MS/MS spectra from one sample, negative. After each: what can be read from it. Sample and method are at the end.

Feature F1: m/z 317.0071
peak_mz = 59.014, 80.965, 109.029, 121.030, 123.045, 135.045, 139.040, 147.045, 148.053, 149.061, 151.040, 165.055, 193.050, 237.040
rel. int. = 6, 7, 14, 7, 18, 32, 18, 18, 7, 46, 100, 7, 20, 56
assignment = C2H3O2-, -, C6H5O2-, C7H5O2-, C7H7O2-, C8H7O2-, C7H7O3-, C9H7O2-, -, C9H9O2-, C8H7O3-, C9H9O3-, C10H9O4-, C11H9O6- (CHClO2 lost)
What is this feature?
Tentative composition C12H10ClO8-. Estimated probability 0.63. Collision energy 27.5.

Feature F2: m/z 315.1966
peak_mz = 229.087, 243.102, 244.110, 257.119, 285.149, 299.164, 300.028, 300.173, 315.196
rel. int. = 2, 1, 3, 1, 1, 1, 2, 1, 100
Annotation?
Ion C20H27O3-, likely [M-H]- of C20H28O3; structure open. Collision energy 27.5.

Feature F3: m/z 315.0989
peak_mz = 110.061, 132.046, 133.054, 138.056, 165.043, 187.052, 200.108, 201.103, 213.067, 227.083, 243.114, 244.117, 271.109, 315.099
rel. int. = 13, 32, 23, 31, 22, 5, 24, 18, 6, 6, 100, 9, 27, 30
assignment = C6H8NO-, C8H6NO-, C8H7NO-•, C7H8NO2-, C8H7NO3-•, C10H7N2O2-, C13H14NO-, C12H13N2O-, C12H9N2O2-, C13H11N2O2- (C3H4O3 lost), C14H15N2O2- (C2O3 lost), -, C15H15N2O3- (CO2 lost), precursor
What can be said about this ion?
Tentative composition C16H15N2O5-. Estimated probability 0.61. Collision energy 27.5.

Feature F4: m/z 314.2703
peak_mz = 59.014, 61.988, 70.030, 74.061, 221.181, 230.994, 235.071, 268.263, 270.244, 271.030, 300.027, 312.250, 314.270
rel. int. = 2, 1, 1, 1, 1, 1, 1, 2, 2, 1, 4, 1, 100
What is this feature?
Composition C18H36NO3-; not identified further. Collision energy 27.5.

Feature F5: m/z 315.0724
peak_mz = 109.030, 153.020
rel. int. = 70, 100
assignment = C6H5O2-, C7H5O4-
Which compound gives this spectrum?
[M-H]- of C13H16O9; a weak lead is 2,3-dihydroxybenzoic acid 3-O-glucoside, O=C(O)c1cccc(OC2OC(CO)C(O)C(O)C2O)c1O or something close to it. Likely class: Organooxygen compounds. Estimated probability 0.51. Collision energy 27.5.
Structure candidates for C13H16O9 [M-H]-, most likely first: 2,3-dihydroxybenzoic acid 3-O-glucoside, O=C(O)c1cccc(OC2OC(CO)C(O)C(O)C2O)c1O (18%); Protocatechuic acid 3-glucoside, O=C(O)c1ccc(O)c(OC2OC(CO)C(O)C(O)C2O)c1 (9%); Protocatechuic acid 4-O-beta-glucoside, O=C(O)c1ccc(OC2OC(CO)C(O)C(O)C2O)c(O)c1 (6%); none of these (67%)

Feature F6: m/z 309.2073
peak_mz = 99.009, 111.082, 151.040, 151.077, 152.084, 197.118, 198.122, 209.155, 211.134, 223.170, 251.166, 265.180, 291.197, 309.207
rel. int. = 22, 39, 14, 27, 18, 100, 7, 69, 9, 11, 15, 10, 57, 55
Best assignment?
Precursor loses H2O to 291.197. Small ions: 111.082 C7H11O-, 99.009 C4H3O3-. Formula: undetermined. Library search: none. Collision energy 27.5.

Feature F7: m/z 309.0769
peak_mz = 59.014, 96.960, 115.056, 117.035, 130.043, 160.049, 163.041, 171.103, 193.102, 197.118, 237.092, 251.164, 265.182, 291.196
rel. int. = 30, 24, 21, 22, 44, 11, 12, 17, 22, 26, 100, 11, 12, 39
assignment = C2H3O2-, -, C9H7-, C8H5O-, C9H6O-•, -, C9H7O3-, -, C15H13-, -, C16H13O2- (C2O3 lost), -, -, -
Which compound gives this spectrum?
Tentative composition C18H13O5-. Estimated probability 0.79. Collision energy 27.5.
Structure candidates for C18H14O5 [M-H]-, most likely first: Phenguignardic acid, O=C1OC(Cc2ccccc2)(C(=O)O)OC1=Cc1ccccc1 (16%); Cc1cc2c(=O)cc(-c3ccc(O)cc3)oc2c(C(=O)O)c1C (6%); 2-(1-carboxy-2-phenylethenoxy)-3-phenylprop-2-enoic acid, O=C(O)C(=Cc1ccccc1)OC(=Cc1ccccc1)C(=O)O (3%); none of these (75%)

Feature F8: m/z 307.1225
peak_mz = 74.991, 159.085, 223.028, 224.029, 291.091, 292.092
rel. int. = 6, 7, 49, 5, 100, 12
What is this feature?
Ranked ion formulas (unconfirmed): C13H23O6S- (score 0.76, explains 66%). The first would be C13H24O6S as [M-H]-. Assuming C13H23O6S-: assigned ions: 291.091 C12H19O6S-, 223.028 C7H11O6S-, 159.085 C8H15OS-, 74.991 C2H3OS-. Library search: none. Collision energy 27.5.

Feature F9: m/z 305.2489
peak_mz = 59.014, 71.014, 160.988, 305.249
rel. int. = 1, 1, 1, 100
assignment = C2H3O2-, C3H3O2-, -, precursor
Which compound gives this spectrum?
Tentatively the lipid FA 20:3 (C20H34O2, [M-H]-). Estimated probability 0.52. Collision energy 27.5.

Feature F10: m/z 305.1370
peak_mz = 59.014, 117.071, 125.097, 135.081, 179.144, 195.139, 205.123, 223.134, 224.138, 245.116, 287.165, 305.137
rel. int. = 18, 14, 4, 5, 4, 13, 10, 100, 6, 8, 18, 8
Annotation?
Small ions: 135.081 C9H11O-, 117.071 C9H9-, 59.014 C2H3O2-. Formula: undetermined. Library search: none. Collision energy 27.5.

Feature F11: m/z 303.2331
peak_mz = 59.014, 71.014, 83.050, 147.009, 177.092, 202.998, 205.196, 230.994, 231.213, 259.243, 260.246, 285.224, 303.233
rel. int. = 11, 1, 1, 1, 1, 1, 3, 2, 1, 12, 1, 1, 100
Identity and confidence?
Composition C20H31O2-; not identified further. Collision energy 27.5.

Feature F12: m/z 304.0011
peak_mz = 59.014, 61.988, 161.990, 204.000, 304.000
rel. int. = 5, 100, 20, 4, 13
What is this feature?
Formula: undetermined. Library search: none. Collision energy 27.5.

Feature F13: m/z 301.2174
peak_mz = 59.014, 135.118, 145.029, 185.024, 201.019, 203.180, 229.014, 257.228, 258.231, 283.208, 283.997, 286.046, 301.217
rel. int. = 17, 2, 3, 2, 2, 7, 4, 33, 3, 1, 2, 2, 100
assignment = C2H3O2-, C10H15-, C9H5O2-, -, -, C15H23- (C5H6O2 lost), -, C19H29- (CO2 lost), -, C20H27O- (H2O lost), -, -, precursor
Annotation?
Likely the lipid FA 20:5 (C20H30O2, [M-H]-). Estimated probability 0.88. Collision energy 27.5.

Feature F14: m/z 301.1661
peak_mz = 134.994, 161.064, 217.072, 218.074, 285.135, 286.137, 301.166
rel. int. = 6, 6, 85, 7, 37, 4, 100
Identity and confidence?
Ranked ion formulas (unconfirmed): C15H25O6- (score 0.85, explains 58%). The first would be C15H26O6 as [M-H]-. Assuming C15H25O6-: fragments: 285.135 C14H21O6-, 217.072 C9H13O6-, 134.994 C3H3O6-. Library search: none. Collision energy 27.5.

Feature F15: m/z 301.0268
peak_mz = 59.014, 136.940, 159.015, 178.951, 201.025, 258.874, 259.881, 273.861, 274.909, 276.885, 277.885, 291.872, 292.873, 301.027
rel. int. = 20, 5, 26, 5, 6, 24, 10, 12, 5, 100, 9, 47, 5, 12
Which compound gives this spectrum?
Likely inorganic or metal-containing ion. Estimated probability 0.80. Collision energy 27.5.

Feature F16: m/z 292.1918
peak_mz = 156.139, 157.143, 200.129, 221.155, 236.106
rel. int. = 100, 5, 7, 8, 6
assignment = C9H18NO- (*NC(=O)CCCCCCCC), -, C10H18NO3- (C7H8 lost), C14H21O2- (C3H5NO lost), -
Identity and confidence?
Likely Nonivamide, CCCCCCCCC(=O)NCc1ccc(O)c(OC)c1 (C17H27NO3, [M-H]-). Likely class: Phenols. Estimated probability 0.74. Collision energy 27.5.
Structure candidates for C17H27NO3 [M-H]-, most likely first: Nonivamide, CCCCCCCCC(=O)NCc1ccc(O)c(OC)c1 (74%); Nordihydrocapsaicin, COc1cc(CNC(=O)CCCCCC(C)C)ccc1O (16%); none of these (10%)

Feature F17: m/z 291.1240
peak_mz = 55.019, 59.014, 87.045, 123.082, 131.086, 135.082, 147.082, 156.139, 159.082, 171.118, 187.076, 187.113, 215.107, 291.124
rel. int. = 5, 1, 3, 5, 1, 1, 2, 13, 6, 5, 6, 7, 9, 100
assignment = C3H3O-, C2H3O2-, C4H7O2-, C8H11O-, C10H11-, C9H11O-, C10H11O-, -, C11H11O-, C13H15-, C12H11O2-, C13H15O-, C14H15O2- (C2H4O3 lost), precursor
Identity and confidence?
Ion C16H19O5-, likely [M-H]- of C16H20O5; structure open. Estimated probability 0.97. Collision energy 27.5.

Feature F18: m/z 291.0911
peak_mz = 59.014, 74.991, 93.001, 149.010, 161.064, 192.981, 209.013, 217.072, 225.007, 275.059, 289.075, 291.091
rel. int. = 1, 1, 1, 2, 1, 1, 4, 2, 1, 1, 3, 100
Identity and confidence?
Ranked ion formulas (unconfirmed): C12H19O6S- (score 0.61, explains 45%). The first would be C12H20O6S as [M-H]-. Assuming C12H19O6S-: main product ions: 217.072 C9H13O6-, 209.013 C6H9O6S-, 192.981 C5H5O6S-, 161.064 C7H13O2S-, 149.010 C4H5O6-, 93.001 C2H5O2S-, 74.991 C2H3OS-, 59.014 C2H3O2-. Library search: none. Collision energy 27.5.

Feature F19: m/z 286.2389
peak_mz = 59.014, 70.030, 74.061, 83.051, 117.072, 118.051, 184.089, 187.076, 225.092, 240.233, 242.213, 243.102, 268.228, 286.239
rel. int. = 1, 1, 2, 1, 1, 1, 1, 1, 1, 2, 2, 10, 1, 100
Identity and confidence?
Composition C16H32NO3-; not identified further. Collision energy 27.5.

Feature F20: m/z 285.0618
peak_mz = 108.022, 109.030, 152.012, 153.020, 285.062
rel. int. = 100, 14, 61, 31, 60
assignment = C6H4O2-•, C6H5O2-, C7H4O4-•, C7H5O4-, precursor
Identity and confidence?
[M-H]- of C12H14O8; a weak lead is O=C(O)c1cc(OC2OCC(O)C(O)C2O)ccc1O or something close to it. Likely class: Organooxygen compounds. Estimated probability 0.53. Collision energy 27.5.
Structure candidates for C12H14O8 [M-H]-, most likely first: O=C(O)c1cc(OC2OCC(O)C(O)C2O)ccc1O (41%); 2,3-dihydroxybenzoic acid, O=C(O)c1cccc(OC2OCC(O)C(O)C2O)c1O (4%); none of these (55%)

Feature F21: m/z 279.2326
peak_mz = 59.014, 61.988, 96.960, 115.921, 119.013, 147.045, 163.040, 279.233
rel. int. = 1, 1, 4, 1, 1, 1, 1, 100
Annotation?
Composition C18H31O2-; not identified further. Collision energy 27.5.

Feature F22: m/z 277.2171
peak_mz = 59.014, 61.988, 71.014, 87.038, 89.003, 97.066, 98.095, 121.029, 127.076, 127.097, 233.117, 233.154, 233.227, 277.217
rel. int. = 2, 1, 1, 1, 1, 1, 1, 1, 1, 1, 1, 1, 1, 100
assignment = C2H3O2-, -, C3H3O2-, -, -, C6H9O-, -, C7H5O2-, C7H11O2-, -, -, -, C17H29- (CO2 lost), precursor
Annotation?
Tentative composition C18H29O2-. Estimated probability 0.79. Collision energy 27.5.

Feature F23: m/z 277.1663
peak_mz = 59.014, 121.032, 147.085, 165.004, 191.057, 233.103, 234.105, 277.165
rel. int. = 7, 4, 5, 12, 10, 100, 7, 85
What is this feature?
Ranked ion formulas (unconfirmed): C13H25O6- (score 0.87, explains 49%). The first would be C13H26O6 as [M-H]-. Assuming C13H25O6-: fragments: 233.103 C10H17O6-, 191.057 C7H11O6-, 59.014 C2H3O2-. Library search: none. Collision energy 27.5.

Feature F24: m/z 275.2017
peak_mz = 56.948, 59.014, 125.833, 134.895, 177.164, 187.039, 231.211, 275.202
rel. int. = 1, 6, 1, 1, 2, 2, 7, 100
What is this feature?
Precursor loses CO2 to 231.211. Small ions: 59.014 C2H3O2-. Formula: undetermined. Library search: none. Collision energy 27.5.

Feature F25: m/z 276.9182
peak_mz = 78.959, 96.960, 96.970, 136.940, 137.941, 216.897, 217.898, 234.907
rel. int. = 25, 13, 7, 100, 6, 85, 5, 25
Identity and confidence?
Likely inorganic or metal-containing ion. Estimated probability 0.80. Collision energy 27.5.

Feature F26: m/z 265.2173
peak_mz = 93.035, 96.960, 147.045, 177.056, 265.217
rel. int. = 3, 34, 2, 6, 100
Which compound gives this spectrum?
Tentative composition C17H29O2-. Collision energy 27.5.

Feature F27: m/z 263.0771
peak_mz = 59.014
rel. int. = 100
assignment = C2H3O2-
What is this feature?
Ion C10H15O8-, likely [M-H]- of C10H16O8; structure open. Estimated probability 0.78. Collision energy 27.5.

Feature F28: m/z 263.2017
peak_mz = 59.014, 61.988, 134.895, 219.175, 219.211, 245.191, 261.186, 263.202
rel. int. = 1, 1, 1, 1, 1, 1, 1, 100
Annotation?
Composition C17H27O2-; not identified further. Collision energy 27.5.

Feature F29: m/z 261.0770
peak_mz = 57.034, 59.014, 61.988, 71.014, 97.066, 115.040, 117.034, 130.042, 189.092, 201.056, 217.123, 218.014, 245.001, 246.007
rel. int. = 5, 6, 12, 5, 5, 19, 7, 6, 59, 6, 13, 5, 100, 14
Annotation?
Tentative composition C14H13O5-. Collision energy 27.5.

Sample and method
Source given for the study: Nephrolepis auriculata
MS platform: Q Exactive
Data set: Reference metabolome of Nephrolepis auriculata, several tissues, redundant spectra removed
